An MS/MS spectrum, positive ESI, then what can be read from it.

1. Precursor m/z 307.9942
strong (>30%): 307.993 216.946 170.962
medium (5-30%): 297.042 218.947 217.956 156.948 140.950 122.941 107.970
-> Unknown. Eluted at 2.1 min.

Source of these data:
Sample origin: Homo sapiens
Instrument: maXis
Run details: material: feces
Data set: Danone fermentation study
Repository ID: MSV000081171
